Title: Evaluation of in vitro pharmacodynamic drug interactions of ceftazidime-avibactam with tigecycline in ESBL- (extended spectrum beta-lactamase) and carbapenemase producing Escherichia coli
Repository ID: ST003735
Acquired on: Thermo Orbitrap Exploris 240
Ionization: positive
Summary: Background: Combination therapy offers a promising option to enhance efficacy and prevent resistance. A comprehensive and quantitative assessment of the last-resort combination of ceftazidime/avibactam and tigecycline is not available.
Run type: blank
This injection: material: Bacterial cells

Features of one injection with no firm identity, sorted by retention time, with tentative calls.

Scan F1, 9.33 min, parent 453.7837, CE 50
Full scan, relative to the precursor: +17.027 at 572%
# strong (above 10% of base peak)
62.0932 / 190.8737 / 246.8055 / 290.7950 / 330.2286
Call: Reads as inorganic or metal-containing ion.

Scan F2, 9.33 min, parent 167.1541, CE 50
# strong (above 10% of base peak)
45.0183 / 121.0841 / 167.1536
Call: Composition C10H19N2+; not identified further. This ion alone may not settle the call. The spectrum may be mixed.

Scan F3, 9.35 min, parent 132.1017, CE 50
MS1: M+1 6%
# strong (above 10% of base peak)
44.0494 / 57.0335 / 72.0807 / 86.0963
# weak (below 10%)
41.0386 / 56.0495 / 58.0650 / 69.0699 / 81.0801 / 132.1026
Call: Main product ions: 86.0963 C5H12N+, 72.0807 C4H10N+. Likely Leucine, CC(C)CC(N)C(=O)O or a close isomer (C6H13NO2, [M+H]+).
Structure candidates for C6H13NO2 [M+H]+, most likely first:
- 81% Leucine, CC(C)CC(N)C(=O)O
- 19% not listed

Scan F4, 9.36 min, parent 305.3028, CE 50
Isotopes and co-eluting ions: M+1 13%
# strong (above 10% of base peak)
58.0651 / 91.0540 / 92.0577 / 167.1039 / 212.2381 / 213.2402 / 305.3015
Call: Composition C21H38N+; not identified further. What was isolated is the M+1 isotope of that ion.

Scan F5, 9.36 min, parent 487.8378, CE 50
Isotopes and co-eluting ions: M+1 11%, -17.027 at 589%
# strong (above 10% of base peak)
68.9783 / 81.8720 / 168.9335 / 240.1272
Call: Reads as inorganic or metal-containing ion.

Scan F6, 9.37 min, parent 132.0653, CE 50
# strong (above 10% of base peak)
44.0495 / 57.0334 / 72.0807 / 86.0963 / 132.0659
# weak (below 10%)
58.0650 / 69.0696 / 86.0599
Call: Composition C5H10NO3+; not identified further. Much of the strong signal is not assigned to this ion. The spectrum may be mixed.

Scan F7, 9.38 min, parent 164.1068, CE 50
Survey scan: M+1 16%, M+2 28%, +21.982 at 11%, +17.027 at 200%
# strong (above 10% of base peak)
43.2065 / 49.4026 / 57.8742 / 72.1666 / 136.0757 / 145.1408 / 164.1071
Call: Composition C10H14NO+; not identified further. This ion alone may not settle the call. Much of the strong signal is not assigned to this ion.

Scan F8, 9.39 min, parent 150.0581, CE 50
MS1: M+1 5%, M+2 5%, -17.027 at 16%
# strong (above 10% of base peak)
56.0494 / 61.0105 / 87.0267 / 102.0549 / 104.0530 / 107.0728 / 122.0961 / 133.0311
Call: Assigned ions: 133.0311 C5H9O2S+, 104.0530 C4H10NS+, 61.0105 C2H5S+, 56.0494 C3H6N+. [M+H]+ of C5H11NO2S, probably Methionine, CSCCC(N)C(=O)O.
Structure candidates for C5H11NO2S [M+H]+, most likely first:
- 88% Methionine, CSCCC(N)C(=O)O
- 12% not listed
